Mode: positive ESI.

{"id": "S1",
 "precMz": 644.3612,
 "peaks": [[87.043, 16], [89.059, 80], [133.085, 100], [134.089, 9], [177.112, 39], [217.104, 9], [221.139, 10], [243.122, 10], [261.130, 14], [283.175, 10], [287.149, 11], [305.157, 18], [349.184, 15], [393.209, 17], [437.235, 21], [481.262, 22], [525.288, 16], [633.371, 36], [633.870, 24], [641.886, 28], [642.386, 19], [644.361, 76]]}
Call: Fragments with one fitting formula: 89.059 C4H9O2+, 87.043 C4H7O2+. Formula: undetermined. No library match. Retention 3.6 min.

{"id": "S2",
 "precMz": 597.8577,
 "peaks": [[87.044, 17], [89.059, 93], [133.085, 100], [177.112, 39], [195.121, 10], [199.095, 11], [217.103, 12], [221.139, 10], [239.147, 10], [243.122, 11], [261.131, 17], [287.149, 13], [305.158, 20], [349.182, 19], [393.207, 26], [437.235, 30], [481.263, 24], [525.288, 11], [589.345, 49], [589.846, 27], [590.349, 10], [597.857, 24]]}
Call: Fragments with one fitting formula: 89.059 C4H9O2+, 87.044 C4H7O2+. Formula: undetermined. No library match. Retention 3.5 min.

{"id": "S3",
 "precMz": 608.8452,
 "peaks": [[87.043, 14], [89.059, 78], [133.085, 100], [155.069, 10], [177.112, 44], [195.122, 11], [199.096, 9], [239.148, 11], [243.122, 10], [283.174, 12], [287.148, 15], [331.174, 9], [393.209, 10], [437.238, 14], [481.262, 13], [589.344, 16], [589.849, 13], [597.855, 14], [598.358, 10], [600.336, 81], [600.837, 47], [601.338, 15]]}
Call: Fragments with one fitting formula: 89.059 C4H9O2+, 87.043 C4H7O2+. Formula: undetermined. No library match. Retention 3.5 min.

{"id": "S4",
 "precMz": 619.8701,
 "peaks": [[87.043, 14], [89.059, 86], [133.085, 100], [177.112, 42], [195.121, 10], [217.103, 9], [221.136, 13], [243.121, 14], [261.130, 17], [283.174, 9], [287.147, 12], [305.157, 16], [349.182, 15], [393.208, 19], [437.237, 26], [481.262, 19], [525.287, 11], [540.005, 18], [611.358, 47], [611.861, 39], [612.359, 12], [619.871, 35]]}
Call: Fragments with one fitting formula: 89.059 C4H9O2+, 87.043 C4H7O2+. Formula: undetermined. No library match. Retention 3.5 min.

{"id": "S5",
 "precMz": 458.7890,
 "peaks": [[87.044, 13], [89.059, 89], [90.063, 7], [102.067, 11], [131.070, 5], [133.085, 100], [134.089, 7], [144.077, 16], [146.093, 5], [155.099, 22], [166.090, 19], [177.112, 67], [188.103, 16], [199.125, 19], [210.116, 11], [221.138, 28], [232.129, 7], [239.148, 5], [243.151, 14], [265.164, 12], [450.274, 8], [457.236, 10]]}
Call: Fragments with one fitting formula: 89.059 C4H9O2+, 87.044 C4H7O2+. Formula: undetermined. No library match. Retention 3.5 min.

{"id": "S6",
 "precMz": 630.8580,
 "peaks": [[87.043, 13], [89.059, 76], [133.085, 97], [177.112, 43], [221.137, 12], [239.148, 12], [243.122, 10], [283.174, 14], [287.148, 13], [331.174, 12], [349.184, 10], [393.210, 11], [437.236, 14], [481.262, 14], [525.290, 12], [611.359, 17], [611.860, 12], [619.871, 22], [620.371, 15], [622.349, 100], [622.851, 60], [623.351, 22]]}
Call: Fragments with one fitting formula: 89.059 C4H9O2+, 87.043 C4H7O2+. Formula: undetermined. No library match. Retention 3.5 min.

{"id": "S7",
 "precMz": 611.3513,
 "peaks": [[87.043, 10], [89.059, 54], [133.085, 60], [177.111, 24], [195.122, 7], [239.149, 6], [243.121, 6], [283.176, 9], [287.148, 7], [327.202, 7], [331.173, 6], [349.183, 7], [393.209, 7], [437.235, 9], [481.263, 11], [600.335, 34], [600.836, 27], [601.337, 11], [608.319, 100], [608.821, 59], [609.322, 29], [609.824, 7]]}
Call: Fragments with one fitting formula: 89.059 C4H9O2+, 87.043 C4H7O2+. Formula: undetermined. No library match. Retention 3.5 min.

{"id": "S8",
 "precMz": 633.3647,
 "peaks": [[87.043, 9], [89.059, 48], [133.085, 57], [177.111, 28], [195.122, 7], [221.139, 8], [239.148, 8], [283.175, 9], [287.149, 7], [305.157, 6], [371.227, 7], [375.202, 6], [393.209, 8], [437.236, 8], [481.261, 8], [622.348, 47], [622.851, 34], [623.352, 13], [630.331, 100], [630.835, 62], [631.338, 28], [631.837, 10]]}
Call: Ion formula probably C28H57O15+. A better scan would help confirm this. Retention 3.5 min.

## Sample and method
Organism: Homo sapiens
Acquired on: maXis impact HD
Preparation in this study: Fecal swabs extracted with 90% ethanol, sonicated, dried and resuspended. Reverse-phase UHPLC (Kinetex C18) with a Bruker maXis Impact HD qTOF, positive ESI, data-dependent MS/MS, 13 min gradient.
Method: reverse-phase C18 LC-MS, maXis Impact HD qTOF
Material: stool (fecal swab)
Extract: 90% ethanol-water
Dataset: American Gut Phase 1 - Metabolomics
Repository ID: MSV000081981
